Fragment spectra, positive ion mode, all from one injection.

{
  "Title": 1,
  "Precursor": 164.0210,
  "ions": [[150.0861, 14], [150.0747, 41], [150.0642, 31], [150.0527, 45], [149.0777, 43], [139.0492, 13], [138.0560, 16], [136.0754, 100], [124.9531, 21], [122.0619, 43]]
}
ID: Unassigned. Observed at 66 s.

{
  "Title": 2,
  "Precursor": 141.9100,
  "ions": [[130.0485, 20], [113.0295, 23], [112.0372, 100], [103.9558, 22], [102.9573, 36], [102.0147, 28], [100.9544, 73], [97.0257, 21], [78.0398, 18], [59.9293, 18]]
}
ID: Unassigned. Observed at 68 s.

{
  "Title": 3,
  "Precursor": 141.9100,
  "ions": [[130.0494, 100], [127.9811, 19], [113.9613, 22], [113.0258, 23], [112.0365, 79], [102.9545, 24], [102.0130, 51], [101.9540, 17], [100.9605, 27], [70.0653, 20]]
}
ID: Unassigned. Observed at 69 s.

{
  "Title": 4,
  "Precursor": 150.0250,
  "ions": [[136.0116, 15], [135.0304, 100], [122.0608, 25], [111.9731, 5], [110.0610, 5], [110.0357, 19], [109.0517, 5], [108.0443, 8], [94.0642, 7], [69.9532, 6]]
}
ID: Not annotated. Observed at 69 s.

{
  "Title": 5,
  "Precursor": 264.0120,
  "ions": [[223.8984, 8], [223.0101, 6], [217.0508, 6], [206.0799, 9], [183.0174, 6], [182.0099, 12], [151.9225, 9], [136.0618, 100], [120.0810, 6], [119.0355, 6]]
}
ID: Not annotated. Observed at 70 s.

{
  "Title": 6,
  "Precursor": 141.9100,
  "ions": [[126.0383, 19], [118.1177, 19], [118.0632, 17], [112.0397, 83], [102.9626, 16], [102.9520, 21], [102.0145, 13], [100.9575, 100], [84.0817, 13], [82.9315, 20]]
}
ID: Unassigned. Observed at 70 s.

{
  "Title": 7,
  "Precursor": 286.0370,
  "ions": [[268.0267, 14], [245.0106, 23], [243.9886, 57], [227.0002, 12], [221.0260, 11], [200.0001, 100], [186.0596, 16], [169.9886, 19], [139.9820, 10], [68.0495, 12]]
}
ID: Losses from the precursor: H2O to 268.0267. Small ions: 68.0495 C4H6N+. Observed at 70 s.

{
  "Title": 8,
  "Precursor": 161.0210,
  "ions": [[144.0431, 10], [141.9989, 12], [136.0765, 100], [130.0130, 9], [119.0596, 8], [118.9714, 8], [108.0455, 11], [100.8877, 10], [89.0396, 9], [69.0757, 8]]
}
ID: Not annotated. Observed at 70 s.

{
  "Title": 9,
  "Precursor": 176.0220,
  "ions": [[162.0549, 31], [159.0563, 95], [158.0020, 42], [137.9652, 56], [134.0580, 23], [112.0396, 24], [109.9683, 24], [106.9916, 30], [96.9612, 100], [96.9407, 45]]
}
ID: Small ions: 112.0396 C5H6NO2+. Observed at 71 s.

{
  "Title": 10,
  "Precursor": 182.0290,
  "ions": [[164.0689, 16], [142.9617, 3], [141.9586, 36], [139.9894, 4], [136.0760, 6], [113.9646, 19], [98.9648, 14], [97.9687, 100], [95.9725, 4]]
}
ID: Likely inorganic or metal-containing ion. Observed at 71 s.

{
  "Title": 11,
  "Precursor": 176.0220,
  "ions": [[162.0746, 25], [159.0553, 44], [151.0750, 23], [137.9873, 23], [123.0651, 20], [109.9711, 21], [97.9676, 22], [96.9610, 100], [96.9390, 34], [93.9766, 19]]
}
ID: No confident match or formula. Observed at 72 s.

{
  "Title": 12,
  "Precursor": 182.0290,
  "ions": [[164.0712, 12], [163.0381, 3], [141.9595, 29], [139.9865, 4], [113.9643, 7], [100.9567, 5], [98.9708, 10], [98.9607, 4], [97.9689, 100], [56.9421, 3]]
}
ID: Likely inorganic or metal-containing ion. Observed at 72 s.

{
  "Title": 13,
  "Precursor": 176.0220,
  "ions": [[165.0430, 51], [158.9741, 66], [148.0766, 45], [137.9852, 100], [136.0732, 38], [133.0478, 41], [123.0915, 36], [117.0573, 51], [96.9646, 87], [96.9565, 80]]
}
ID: No annotation. Observed at 72 s.

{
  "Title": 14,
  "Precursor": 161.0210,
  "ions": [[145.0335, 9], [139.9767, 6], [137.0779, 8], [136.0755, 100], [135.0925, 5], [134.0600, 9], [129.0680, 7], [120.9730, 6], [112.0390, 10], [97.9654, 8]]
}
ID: No annotation. Observed at 73 s.

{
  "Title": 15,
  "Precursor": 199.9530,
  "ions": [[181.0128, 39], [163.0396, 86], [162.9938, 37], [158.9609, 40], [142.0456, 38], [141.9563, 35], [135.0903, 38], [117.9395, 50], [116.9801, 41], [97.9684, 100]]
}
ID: No confident match or formula. Observed at 74 s.

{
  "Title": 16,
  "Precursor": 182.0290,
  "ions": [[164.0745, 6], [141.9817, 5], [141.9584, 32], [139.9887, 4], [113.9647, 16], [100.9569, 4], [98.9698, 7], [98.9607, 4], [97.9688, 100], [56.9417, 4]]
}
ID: Likely inorganic or metal-containing ion. Observed at 74 s.

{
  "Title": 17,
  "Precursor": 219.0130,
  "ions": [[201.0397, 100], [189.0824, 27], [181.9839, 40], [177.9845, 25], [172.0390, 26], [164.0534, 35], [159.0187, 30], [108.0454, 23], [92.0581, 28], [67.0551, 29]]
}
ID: No confident match or formula. Observed at 75 s.

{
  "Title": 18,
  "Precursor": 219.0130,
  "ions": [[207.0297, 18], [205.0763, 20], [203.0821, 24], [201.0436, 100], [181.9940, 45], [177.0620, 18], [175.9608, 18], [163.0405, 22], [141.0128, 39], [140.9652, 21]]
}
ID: Losses from the precursor: C6H6 to 140.9652. Observed at 78 s.

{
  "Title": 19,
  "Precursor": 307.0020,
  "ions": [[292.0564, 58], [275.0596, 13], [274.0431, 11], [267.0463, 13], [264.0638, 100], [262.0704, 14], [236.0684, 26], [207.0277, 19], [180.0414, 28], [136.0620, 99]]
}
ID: Unassigned. Observed at 79 s.

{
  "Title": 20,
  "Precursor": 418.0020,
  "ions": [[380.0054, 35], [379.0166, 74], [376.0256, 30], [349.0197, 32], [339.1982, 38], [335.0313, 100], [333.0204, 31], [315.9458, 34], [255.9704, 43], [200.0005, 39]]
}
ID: No confident match or formula. Observed at 80 s.

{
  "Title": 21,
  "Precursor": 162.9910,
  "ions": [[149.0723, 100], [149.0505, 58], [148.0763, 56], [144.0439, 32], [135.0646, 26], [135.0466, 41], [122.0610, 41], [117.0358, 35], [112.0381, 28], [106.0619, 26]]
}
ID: No annotation. Observed at 82 s.

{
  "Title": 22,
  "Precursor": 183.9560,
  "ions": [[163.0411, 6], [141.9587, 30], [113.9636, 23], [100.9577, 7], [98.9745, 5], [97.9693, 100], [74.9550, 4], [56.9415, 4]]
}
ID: Likely inorganic or metal-containing ion. Observed at 83 s.

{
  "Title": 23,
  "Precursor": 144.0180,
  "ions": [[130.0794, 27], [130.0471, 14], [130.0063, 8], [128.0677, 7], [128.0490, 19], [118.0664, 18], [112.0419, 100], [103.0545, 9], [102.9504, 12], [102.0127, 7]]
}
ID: No annotation. Observed at 83 s.

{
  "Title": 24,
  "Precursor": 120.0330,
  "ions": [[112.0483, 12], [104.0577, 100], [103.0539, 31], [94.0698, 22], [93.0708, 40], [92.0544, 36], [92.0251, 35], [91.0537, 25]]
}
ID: No annotation. Observed at 83 s.

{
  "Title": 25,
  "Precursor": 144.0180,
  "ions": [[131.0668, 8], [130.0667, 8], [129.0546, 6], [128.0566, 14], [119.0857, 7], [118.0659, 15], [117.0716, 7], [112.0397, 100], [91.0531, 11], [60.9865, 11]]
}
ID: Unassigned. Observed at 84 s.

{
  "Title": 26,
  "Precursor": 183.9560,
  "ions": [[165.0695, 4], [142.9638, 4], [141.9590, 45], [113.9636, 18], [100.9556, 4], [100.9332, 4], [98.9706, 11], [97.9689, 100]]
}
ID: Likely inorganic or metal-containing ion. Observed at 85 s.

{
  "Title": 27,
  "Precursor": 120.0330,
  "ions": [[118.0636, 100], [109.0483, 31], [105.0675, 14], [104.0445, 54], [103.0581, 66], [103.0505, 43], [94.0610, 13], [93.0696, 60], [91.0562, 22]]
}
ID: Unknown. Observed at 85 s.

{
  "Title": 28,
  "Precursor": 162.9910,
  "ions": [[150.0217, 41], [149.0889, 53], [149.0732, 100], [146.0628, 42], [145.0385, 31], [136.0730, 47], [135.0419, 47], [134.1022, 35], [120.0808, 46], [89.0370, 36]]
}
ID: Unassigned. Observed at 85 s.

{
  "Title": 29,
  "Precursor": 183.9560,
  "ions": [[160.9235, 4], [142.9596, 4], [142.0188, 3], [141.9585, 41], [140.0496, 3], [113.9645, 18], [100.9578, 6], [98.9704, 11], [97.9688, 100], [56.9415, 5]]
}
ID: Likely inorganic or metal-containing ion. Observed at 86 s.

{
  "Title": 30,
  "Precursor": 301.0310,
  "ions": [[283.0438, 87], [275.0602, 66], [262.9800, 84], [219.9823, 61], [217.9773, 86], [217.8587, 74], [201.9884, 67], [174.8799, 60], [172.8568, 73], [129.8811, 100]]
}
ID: Likely inorganic or metal-containing ion. A better scan would help confirm this. Observed at 86 s.

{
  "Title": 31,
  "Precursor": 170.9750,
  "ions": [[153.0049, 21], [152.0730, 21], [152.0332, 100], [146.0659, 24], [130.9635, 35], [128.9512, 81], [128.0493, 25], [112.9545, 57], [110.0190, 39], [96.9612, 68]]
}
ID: Not annotated. Observed at 87 s.

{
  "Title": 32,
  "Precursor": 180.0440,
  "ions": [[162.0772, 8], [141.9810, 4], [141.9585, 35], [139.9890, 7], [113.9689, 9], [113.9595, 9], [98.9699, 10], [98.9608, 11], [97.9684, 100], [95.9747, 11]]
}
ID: Reads as iron adduct ion (FeC5H16O3+). Observed at 90 s.

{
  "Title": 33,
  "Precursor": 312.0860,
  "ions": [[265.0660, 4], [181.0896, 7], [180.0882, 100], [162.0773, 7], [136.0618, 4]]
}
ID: Unknown. Observed at 91 s.

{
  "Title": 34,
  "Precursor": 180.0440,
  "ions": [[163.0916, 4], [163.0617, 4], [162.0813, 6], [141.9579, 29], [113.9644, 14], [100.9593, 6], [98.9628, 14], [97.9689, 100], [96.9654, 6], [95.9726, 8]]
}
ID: Reads as iron adduct ion (FeC5H16O3+). Observed at 91 s.

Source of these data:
Mass spectrometer: Xevo TQ MS
Sample: run type: pooled QC
Data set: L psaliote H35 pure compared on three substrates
Tags: Hyperparasite fungi
